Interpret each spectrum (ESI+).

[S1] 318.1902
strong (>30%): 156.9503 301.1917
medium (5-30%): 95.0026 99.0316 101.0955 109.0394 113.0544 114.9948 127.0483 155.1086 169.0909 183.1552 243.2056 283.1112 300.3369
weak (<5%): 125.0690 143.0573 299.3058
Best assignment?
Ion formula C15H28NO6+; adduct and structure open. A better scan would help confirm this. Much of the strong signal is not assigned to this ion. Eluted at 6.6 min.

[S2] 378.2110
strong (>30%): 97.0643 [C6H9O+] 99.0436 [C5H7O2+] 113.0602 [C6H9O2+] 115.0755 [C6H11O2+] 123.0809 [C8H11O+] 141.0908 [C8H13O2+] 360.2191 360.2821
medium (5-30%): 121.1614 123.1151 193.9441 286.7182 331.7286 339.7071 360.1003
What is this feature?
Tentative composition C17H32NO8+. This spectrum alone may not be enough to confirm it. Eluted at 6.6 min.
Candidates for C17H28O8 [M+NH4]+, with the chance of each: C(OCC(COCC1CO1)(COCC1CO1)COCC1CO1)C1CO1: 15%; something else: 85%

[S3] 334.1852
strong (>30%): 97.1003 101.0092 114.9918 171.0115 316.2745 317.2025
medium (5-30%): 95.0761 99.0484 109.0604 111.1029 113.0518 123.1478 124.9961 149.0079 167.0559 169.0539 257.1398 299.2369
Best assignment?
Tentative composition C15H28NO7+. A better scan would help confirm this. Much of the strong signal is not assigned to this ion. Eluted at 6.8 min.

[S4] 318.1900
strong (>30%): 97.0645 [C6H9O+] 99.0438 [C5H7O2+] 115.0751 [C6H11O2+] 157.0858 [C8H13O3+]
medium (5-30%): 101.0595 [C5H9O2+] 109.0646 [C7H9O+] 123.0802 [C8H11O+] 169.0860 [C9H13O3+]
weak (<5%): 95.0848 [C7H11+] 109.1005 125.0588 [C7H9O2+] 137.0956 [C9H13O+] 141.0914 [C8H13O2+] 145.0486 [C6H9O4+] 163.1230
Which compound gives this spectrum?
Likely formula C15H24O6 ([M+NH4]+, ion C15H28NO6+). Eluted at 6.8 min.
Candidates for C15H24O6 [M+NH4]+, with the chance of each: CC=COC1C(C2COC(C)(C)O2)OC2OC(C)(C)OC21: 11%; something else: 89%

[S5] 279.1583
strong (>30%): 149.0232 [C8H5O3+] 279.1571 [C16H23O4+ precursor]
medium (5-30%): 95.0852 [C7H11+] 109.1006 [C8H13+] 121.1011 [C9H13+] 123.0802 [C8H11O+] 123.1168 [C9H15+] 135.1167 [C10H15+] 137.0959 [C9H13O+] 139.1115 [C9H15O+] 177.1270 [C12H17O+] 191.1050 219.1873 233.1530 [C15H21O2+ loss of CH2O2] 243.1377 [C16H19O2+ loss of 2 H2O] 261.1478 [C16H21O3+ loss of H2O] 261.1842 261.2211
Identity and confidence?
Likely formula C16H22O4 ([M+H]+, ion C16H23O4+). Eluted at 6.8 min.
Candidates for C16H22O4 [M+H]+, with the chance of each: Dibutyl phthalate, CCCCOC(=O)c1ccccc1C(=O)OCCCC: 16%; MEHP, CCCCC(CC)COC(=O)c1ccccc1C(=O)O: 6%; Diisobutyl phthalate, CC(C)COC(=O)c1ccccc1C(=O)OCC(C)C: 5%; Octyl hydrogen phthalate, CCCCCCCCOC(=O)c1ccccc1C(=O)O: 3%; something else: 70%

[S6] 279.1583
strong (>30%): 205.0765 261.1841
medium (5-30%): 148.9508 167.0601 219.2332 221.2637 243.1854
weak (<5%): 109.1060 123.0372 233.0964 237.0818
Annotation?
Ion formula C16H23O4+; adduct and structure open. A better scan would help confirm this. Much of the strong signal is not assigned to this ion. Eluted at 6.8 min.

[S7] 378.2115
strong (>30%): 97.0650 [C6H9O+] 99.0440 [C5H7O2+] 101.0595 [C5H9O2+] 109.1003 [C8H13+] 113.0594 [C6H9O2+] 115.0751 [C6H11O2+] 123.0799 [C8H11O+] 127.9621 141.0914 [C8H13O2+] 152.9107 153.1359 204.2148 360.2845
What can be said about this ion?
Tentative composition C17H32NO8+. This spectrum alone may not be enough to confirm it. Eluted at 6.9 min.

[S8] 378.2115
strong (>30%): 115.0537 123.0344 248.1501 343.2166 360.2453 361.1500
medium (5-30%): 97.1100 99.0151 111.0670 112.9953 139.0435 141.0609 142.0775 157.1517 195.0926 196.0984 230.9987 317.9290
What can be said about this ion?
Fragments with one fitting formula: 115.0537 C9H7+. Eluted at 6.9 min.

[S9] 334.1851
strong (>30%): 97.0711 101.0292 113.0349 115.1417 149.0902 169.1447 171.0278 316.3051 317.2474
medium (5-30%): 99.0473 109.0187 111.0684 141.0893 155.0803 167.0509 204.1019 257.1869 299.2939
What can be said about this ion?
Tentative composition C15H28NO7+. A better scan would help confirm this. Much of the strong signal is not assigned to this ion. Eluted at 7.0 min.

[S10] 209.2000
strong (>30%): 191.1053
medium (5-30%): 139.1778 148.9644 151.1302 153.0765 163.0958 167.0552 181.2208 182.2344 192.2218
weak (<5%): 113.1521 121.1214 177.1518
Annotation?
Reads as siloxane background ion. A better scan would help confirm this. Eluted at 7.0 min.

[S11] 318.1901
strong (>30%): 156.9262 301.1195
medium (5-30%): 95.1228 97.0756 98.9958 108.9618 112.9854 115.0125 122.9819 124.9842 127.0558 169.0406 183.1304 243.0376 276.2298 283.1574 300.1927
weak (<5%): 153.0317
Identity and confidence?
Ion formula C15H28NO6+; adduct and structure open. A better scan would help confirm this. Much of the strong signal is not assigned to this ion. Eluted at 7.0 min.

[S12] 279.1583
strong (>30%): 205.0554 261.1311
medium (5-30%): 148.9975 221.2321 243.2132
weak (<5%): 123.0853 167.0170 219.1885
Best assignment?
Ion formula C16H23O4+; adduct and structure open. A better scan would help confirm this. Much of the strong signal is not assigned to this ion. Eluted at 7.1 min.

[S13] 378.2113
strong (>30%): 95.9038 97.0644 [C6H9O+] 99.0439 [C5H7O2+] 113.0597 [C6H9O2+] 115.0753 [C6H11O2+] 123.0805 [C8H11O+] 171.9363 229.2155 [C14H29O2+] 229.9194 360.1864 360.2303 360.2897
medium (5-30%): 198.8397 234.8282 359.7607
What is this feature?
Tentative composition C17H32NO8+. Eluted at 7.1 min.

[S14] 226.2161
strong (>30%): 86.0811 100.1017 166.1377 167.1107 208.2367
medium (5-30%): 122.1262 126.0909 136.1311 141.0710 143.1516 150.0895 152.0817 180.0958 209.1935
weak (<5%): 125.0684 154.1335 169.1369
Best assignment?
Tentative composition C14H28NO+. A better scan would help confirm this. Much of the strong signal is not assigned to this ion. Eluted at 7.1 min.

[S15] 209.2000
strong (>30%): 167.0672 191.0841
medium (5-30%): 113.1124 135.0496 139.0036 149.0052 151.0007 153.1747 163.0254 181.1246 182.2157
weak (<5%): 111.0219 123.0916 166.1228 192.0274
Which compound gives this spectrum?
Reads as siloxane background ion. A better scan would help confirm this. Eluted at 7.2 min.

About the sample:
MS platform: LTQ Velos ETD
Sample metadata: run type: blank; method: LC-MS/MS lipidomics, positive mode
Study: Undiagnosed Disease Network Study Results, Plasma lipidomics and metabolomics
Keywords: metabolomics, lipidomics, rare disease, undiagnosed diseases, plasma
